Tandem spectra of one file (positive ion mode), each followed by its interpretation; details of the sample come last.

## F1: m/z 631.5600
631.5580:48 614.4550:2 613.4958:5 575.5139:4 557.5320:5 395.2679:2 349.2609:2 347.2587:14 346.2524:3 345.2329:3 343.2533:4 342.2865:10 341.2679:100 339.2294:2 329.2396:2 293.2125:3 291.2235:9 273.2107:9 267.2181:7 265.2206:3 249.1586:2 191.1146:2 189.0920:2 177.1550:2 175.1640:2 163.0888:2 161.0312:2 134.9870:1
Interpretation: The ion is C41H75O4+. This scan alone may not settle the call. tR 1781 s.

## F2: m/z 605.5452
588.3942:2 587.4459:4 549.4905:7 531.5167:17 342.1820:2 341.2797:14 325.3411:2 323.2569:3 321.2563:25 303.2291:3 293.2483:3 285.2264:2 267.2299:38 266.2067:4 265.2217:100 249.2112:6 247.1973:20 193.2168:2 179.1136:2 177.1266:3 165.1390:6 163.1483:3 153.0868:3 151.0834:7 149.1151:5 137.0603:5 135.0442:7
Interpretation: The ion is C39H73O4+. This scan alone may not settle the call. tR 1769 s.

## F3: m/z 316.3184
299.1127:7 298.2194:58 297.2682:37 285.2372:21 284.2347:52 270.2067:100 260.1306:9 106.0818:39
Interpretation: Tentative composition C19H42NO2+. This scan alone may not settle the call. tR 1756 s.

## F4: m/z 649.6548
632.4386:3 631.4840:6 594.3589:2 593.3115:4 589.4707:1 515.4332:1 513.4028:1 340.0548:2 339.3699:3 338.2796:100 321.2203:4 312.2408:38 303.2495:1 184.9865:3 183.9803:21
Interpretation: Tentative composition C42H85N2O2+. This scan alone may not settle the call. Much of the strong signal is not assigned to this ion. tR 1777 s.

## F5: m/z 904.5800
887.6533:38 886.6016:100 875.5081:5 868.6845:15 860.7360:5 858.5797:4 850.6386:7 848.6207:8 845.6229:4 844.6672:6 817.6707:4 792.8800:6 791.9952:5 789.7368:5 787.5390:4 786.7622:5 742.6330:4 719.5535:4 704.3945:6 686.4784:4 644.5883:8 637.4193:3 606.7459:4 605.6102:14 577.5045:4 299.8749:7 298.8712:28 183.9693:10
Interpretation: Tentative composition C47H87NO13P+. This scan alone may not settle the call. Much of the strong signal is not assigned to this ion. tR 1727 s.

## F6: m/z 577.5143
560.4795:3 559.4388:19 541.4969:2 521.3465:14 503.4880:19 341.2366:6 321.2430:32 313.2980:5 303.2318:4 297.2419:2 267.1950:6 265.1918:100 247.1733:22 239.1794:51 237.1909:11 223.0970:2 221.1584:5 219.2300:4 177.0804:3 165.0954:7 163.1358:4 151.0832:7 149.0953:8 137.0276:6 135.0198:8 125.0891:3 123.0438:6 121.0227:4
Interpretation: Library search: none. No confident formula. By mass alone: 149.0953 C10H13O+, 123.0438 C7H7O2+. tR 1797 s.

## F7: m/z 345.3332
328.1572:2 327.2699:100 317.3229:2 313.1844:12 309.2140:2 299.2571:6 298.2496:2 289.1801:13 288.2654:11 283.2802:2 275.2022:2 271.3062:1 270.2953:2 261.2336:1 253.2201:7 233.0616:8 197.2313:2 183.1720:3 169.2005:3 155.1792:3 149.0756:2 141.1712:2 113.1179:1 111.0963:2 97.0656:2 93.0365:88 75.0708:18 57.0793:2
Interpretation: Tentative composition C21H45O3+. Much of the strong signal is not assigned to this ion. tR 1730 s.

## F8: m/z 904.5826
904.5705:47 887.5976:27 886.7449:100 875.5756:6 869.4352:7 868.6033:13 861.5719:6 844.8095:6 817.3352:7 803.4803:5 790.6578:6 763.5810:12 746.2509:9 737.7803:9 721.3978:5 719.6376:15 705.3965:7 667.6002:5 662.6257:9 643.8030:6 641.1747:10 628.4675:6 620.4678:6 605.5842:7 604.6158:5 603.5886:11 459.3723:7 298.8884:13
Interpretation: Tentative composition C47H87NO13P+. Much of the strong signal is not assigned to this ion. tR 1792 s.

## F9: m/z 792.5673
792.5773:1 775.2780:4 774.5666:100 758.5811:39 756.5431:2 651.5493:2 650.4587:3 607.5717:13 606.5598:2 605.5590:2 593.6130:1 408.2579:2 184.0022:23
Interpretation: Tentative composition C42H83NO10P+. This scan alone may not settle the call. tR 1736 s.

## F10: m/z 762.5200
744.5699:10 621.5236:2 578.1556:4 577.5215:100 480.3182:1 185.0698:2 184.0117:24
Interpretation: Tentative composition C40H77NO10P+. This scan alone may not settle the call. tR 1723 s.

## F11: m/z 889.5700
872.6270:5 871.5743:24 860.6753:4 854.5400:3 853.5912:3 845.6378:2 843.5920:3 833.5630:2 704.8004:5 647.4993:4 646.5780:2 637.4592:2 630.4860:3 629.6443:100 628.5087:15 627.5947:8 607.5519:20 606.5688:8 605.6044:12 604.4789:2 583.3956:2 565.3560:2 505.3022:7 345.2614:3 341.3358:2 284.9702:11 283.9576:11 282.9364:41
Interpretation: Tentative composition C47H86O13P+. This scan alone may not settle the call. Much of the strong signal is not assigned to this ion. tR 1707 s.

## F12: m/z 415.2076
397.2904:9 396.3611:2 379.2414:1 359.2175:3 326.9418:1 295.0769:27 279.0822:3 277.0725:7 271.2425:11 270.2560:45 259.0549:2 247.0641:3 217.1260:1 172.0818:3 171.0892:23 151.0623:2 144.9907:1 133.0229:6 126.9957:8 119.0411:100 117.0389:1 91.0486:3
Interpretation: Tentative composition C24H31O6+. This scan alone may not settle the call. Much of the strong signal is not assigned to this ion. tR 1783 s.

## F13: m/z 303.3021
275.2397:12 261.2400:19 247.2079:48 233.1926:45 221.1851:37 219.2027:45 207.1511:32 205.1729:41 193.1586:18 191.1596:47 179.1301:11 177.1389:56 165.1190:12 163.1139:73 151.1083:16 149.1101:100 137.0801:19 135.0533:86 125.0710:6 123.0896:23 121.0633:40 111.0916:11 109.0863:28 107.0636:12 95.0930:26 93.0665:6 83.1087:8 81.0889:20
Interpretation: The ion is C22H39+. This scan alone may not settle the call. Much of the strong signal is not assigned to this ion. tR 1747 s.

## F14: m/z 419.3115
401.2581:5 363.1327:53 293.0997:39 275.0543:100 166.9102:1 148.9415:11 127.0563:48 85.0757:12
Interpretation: The ion is C26H43O4+. This scan alone may not settle the call. Much of the strong signal is not assigned to this ion. tR 1757 s.

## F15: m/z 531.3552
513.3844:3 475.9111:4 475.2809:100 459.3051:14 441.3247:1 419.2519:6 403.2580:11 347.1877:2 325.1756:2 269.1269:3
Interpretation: Tentative composition C32H52O4P+. This scan alone may not settle the call. Much of the strong signal is not assigned to this ion. tR 1709 s.

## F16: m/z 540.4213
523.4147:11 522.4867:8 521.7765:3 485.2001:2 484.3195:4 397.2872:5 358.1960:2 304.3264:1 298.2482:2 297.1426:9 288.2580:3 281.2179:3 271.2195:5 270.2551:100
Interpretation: Tentative composition C31H58NO6+. This scan alone may not settle the call. tR 1745 s.

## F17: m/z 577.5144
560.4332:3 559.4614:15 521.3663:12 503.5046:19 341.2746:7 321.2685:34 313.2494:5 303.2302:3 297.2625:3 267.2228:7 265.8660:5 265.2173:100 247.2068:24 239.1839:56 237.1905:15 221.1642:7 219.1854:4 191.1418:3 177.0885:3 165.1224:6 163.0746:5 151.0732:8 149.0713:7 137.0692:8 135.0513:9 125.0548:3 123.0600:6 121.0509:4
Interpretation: The ion is C37H69O4+. This scan alone may not settle the call. tR 1735 s.

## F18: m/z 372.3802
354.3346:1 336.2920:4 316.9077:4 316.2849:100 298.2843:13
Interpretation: The ion is C23H50NO2+. This scan alone may not settle the call. Much of the strong signal is not assigned to this ion. tR 1722 s.

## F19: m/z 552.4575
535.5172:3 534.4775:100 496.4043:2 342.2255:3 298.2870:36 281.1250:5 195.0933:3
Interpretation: Tentative composition C33H62NO5+. This scan alone may not settle the call. tR 1746 s.

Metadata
Sample origin: Homo sapiens
Acquired on: LTQ Orbitrap Velos
Preparation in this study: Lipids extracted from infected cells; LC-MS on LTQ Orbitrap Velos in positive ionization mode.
This injection: time: 0 h post-infection; dose: MOI 5; material: cells; method: lipidomics, positive ionization, LTQ Orbitrap Velos; strain: 2B4; treatment: mock infection
Project: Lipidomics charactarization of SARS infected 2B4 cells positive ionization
